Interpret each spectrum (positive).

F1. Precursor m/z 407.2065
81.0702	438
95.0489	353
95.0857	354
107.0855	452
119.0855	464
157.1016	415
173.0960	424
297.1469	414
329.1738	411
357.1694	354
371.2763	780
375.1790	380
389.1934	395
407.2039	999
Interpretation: Assigned ions: 329.1738 C20H25O4+, 173.0960 C12H13O+, 157.1016 C12H13+, 119.0855 C9H11+, 107.0855 C8H11+, 81.0702 C6H9+. Likely formula C22H30O7 ([M+H]+, ion C22H31O7+). Elutes at 8.6 min.

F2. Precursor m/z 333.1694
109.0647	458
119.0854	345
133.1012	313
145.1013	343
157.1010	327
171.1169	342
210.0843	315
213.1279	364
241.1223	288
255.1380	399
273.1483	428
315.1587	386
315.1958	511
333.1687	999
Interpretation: Losses from the precursor: H2O to 315.1587, C2H4O2 to 273.1483, C6H10O5 to 171.1169. Composition C19H25O5+; not identified further. Elutes at 8.6 min.

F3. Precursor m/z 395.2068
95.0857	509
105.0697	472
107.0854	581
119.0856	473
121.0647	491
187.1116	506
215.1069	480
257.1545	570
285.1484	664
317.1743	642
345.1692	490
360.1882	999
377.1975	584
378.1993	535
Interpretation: Peaks explained: 317.1743 C19H25O4+, 285.1484 C18H21O3+, 257.1545 C17H21O2+, 107.0854 C8H11+. Best ion formula, uncertain: C21H31O7+. Elutes at 8.6 min.

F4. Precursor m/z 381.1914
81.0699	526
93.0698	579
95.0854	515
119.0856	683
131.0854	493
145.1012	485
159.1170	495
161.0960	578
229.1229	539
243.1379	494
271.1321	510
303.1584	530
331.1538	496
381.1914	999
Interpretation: Likely formula C20H28O7 ([M+H]+, ion C20H29O7+). Elutes at 8.7 min.

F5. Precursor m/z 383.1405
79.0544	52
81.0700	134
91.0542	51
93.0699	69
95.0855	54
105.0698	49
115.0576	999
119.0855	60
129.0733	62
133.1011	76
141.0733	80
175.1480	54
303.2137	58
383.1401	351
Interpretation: By mass alone: 119.0855 C9H11+, 95.0855 C7H11+, 93.0699 C7H9+, 81.0700 C6H9+, 79.0544 C6H7+. Elutes at 8.7 min.

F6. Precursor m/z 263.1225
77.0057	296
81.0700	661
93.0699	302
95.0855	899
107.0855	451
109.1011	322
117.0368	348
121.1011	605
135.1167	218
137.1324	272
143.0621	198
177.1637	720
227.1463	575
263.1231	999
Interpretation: Losses from the precursor: HCl to 227.1463. Fragments: 177.1637 C13H21+, 95.0855 C7H11+. Best ion formula, uncertain: C13H24ClOS+. Elutes at 8.8 min.

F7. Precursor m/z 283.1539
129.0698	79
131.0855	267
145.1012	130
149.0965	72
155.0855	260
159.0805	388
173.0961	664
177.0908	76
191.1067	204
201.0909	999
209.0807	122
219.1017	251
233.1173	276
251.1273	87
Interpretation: Main product ions: 201.0909 C13H13O2+, 173.0961 C12H13O+. Likely formula C15H22O5 ([M+H]+, ion C15H23O5+). Elutes at 8.9 min.

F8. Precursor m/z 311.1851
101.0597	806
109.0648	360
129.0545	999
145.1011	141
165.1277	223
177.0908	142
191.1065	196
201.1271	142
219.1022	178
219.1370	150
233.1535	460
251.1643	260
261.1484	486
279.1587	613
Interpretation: Losses from the precursor: CH4O to 279.1587, C2H4O2 to 251.1643, C6H10O4 to 165.1277. Likely formula C17H26O5 ([M+H]+, ion C17H27O5+). Elutes at 8.9 min.

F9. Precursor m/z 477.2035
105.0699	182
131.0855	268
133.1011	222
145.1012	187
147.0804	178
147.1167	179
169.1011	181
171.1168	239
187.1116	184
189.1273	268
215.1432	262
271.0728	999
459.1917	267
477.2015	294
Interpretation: Losses from the precursor: H2O to 459.1917. By mass alone: 171.1168 C13H15+, 169.1011 C13H13+, 145.1012 C11H13+, 131.0855 C10H11+, 105.0699 C8H9+. Candidate ion formulas, none certain: C25H34O7P+ 0.85. The first would be C25H33O7P as [M+H]+. Elutes at 8.9 min.

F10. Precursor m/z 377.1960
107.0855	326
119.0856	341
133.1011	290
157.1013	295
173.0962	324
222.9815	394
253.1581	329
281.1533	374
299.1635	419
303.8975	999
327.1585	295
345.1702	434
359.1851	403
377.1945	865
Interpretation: Losses from the precursor: H2O to 359.1851, CH4O to 345.1702. Likely formula C21H28O6 ([M+H]+, ion C21H29O6+). Class: Prenol lipids. Elutes at 8.9 min.

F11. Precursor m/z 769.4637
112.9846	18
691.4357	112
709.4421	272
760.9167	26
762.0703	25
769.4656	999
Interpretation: Losses from the precursor: C2H4O2 to 709.4421. Best ion formula, uncertain: C46H66NaO8+. Class: Prenol lipids. Elutes at 9.0 min.

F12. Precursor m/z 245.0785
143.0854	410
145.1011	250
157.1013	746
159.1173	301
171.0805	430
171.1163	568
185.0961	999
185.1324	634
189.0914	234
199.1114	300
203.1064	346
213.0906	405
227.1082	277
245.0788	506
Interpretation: Best ion formula, uncertain: C12H14NaO4+. Elutes at 9.0 min.

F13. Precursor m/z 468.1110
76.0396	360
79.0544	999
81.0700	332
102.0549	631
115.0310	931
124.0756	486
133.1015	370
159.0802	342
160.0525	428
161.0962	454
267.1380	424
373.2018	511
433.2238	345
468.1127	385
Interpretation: By mass alone: 124.0756 C7H10NO+, 102.0549 C4H8NO2+, 81.0700 C6H9+, 79.0544 C6H7+, 76.0396 C2H6NO2+. Elutes at 9.0 min.

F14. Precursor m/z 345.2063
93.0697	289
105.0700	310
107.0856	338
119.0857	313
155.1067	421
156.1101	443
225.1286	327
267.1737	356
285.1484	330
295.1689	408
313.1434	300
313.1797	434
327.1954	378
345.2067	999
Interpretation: Losses from the precursor: H2O to 327.1954, CH4O to 313.1797. Composition C21H29O4+; not identified further. Elutes at 9.0 min.

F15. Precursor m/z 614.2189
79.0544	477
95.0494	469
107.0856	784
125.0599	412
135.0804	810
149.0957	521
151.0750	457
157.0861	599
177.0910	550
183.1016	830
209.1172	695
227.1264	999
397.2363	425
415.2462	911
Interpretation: By mass alone: 157.0861 C8H13O3+, 135.0804 C9H11O+, 107.0856 C8H11+, 95.0494 C6H7O+, 79.0544 C6H7+. Candidate ion formulas, none certain: C26H36N3O14+ 0.47. Elutes at 9.1 min.

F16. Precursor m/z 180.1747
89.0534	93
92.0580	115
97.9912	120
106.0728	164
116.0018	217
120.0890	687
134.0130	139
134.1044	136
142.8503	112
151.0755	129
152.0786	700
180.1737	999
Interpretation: Best ion formula, uncertain: C12H22N+. May be an in-source fragment. Elutes at 9.1 min.

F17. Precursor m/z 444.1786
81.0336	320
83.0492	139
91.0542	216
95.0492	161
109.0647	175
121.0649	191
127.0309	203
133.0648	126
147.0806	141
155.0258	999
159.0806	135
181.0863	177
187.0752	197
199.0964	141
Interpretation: By mass alone: 121.0649 C8H9O+, 109.0647 C7H9O+, 95.0492 C6H7O+, 91.0542 C7H7+, 81.0336 C5H5O+. Possible markers: 91.0542 (benzyl or tropylium). Candidate ion formulas, none certain: C20H31NO8P+ 0.28; C21H31ClNO7+ 0.16. Elutes at 9.2 min.

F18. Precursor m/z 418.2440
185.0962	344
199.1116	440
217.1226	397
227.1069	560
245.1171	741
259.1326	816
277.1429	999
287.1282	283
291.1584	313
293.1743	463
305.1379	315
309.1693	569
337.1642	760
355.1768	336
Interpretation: Likely formula C20H32O8 ([M+NH4]+, ion C20H36NO8+). Elutes at 9.2 min.

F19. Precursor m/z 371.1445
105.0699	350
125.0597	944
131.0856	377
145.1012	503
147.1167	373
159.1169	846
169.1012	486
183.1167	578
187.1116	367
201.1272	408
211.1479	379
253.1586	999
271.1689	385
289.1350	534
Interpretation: By mass alone: 169.1012 C13H13+, 159.1169 C12H15+, 145.1012 C11H13+, 131.0856 C10H11+, 125.0597 C7H9O2+. Elutes at 9.2 min.

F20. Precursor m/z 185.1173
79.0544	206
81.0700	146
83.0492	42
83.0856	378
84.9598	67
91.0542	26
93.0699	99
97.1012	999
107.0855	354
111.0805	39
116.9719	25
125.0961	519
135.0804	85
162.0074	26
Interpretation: Losses from the precursor: C2H4O2 to 125.0961. Assigned ions: 125.0961 C8H13O+, 97.1012 C7H13+, 83.0856 C6H11+. [M+H-H2O]+ of C10H18O4; best candidate, uncertain: COC(=O)CCCCCCCC(=O)O. Elutes at 9.3 min.
Candidates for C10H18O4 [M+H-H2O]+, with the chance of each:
60% COC(=O)CCCCCCCC(=O)O
6% Sebacic acid, O=C(O)CCCCCCCCC(=O)O
34% none of these

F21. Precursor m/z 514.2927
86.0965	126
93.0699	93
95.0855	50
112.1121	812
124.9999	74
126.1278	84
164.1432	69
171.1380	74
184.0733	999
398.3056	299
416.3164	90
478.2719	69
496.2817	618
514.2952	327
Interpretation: Losses from the precursor: H2O to 496.2817. Peaks explained: 496.2817 C26H43NO6P+, 184.0733 C5H15NO4P+, 112.1121 C7H14N+, 86.0965 C5H12N+. A weak lead: LPC 18:5, C26H44NO7P, [M+H]+. Elutes at 9.3 min.

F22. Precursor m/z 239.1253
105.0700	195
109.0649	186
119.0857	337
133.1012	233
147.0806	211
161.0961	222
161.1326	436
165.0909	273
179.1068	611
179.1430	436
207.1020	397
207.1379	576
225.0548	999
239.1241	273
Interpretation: Likely formula C11H20O4 ([M+Na]+, ion C11H20NaO4+). Elutes at 9.3 min.

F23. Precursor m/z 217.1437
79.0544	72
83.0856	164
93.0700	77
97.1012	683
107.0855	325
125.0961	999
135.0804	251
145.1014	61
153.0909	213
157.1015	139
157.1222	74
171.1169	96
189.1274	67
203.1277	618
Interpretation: Fragment formulas: 125.0961 C8H13O+, 97.1012 C7H13+. [M+H]+ of C11H20O4; best candidate, uncertain: Dimethyl azelate, COC(=O)CCCCCCCC(=O)OC. Class: Fatty Acyls. Elutes at 9.3 min.
Candidates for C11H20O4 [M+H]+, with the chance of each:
70% Dimethyl azelate, COC(=O)CCCCCCCC(=O)OC
4% 10-Methoxy-10-oxodecanoic acid, COC(=O)CCCCCCCCC(=O)O
26% none of these

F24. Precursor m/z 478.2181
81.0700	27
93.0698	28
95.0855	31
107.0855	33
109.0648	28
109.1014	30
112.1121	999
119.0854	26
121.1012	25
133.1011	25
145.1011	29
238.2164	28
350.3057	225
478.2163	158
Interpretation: By mass alone: 112.1121 C7H14N+. Candidate ion formulas, none certain: C23H32N3O8+ 0.36. Elutes at 9.3 min.

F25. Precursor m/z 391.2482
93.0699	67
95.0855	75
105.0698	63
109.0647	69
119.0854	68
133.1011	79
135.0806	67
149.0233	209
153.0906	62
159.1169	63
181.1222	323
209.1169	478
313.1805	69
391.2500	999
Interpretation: Likely formula C23H34O5 ([M+H]+, ion C23H35O5+). Elutes at 9.3 min.

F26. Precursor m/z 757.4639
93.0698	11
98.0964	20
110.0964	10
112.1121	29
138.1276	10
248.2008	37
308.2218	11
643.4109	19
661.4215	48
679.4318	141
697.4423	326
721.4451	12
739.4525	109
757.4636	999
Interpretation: Losses from the precursor: H2O to 739.4525, C2H4O2 to 697.4423. Likely formula C42H64N2O10 ([M+H]+, ion C42H65N2O10+). Elutes at 9.4 min.
Candidates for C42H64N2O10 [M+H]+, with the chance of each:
5% CNCCNCC1(O)C2OC(=O)C=C2C2C(CC3(O)C2(C)CCC2C3(O)CC3CC(C(C)C4CCCC4)CCC4C(O)CCC2(C=O)C34OC(C)=O)C1O (in silico)
3% CNCCNCC1(O)C2OC(=O)C=C2C2C(CC3(OC(C)=O)C2(C)CCC2C3(O)CC3CC(C(C)C4CCCC4)CCC4C(O)CCC2(C=O)C34O)C1O (in silico)
3% CNCCNCC1(O)C2OC(=O)C=C2C2C(CC3(O)C2(C)CCC2C3(O)CC3CC(C(C)C4CCCC4)CCC4C(OC(C)=O)CCC2(C=O)C34O)C1O (in silico)
89% none of these

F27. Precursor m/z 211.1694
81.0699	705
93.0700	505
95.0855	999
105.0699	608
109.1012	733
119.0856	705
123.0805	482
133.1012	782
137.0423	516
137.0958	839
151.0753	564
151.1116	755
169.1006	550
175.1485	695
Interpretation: Losses from the precursor: 2 H2O to 175.1485. Assigned ions: 151.1116 C10H15O+, 137.0958 C9H13O+, 109.1012 C8H13+, 95.0855 C7H11+. Likely formula C13H22O2 ([M+H]+, ion C13H23O2+). Elutes at 9.4 min.

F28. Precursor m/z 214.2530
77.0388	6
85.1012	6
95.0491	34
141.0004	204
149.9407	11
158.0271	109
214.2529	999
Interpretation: Best ion formula, uncertain: C14H32N+. Elutes at 9.4 min.

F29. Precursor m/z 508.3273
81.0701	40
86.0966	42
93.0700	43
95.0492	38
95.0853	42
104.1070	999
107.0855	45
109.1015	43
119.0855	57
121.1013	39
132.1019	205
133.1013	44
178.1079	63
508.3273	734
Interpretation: Assigned ions: 178.1079 C7H16NO4+, 132.1019 C6H14NO2+, 119.0855 C9H11+, 107.0855 C8H11+, 104.1070 C5H14NO+, 93.0700 C7H9+. Tentatively CCC=CCC=CCC=CCC=CCC=CCC(=O)OCC(O)COC(OCC[N+](C)(C)C)C(=O)[O-] or a related isomer (C28H45NO7, [M+H]+). Elutes at 9.4 min.
Candidates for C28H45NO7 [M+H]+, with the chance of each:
65% CCC=CCC=CCC=CCC=CCC=CCC(=O)OCC(O)COC(OCC[N+](C)(C)C)C(=O)[O-]
35% none of these

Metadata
Source given for the study: environmental samples
Mass spectrometer: Q Exactive
Sample: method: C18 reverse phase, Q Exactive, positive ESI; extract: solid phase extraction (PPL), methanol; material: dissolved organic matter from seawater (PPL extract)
Title: Lab ETNP 2017 and 2018
Tags: DOM, marine metabolomes
Repository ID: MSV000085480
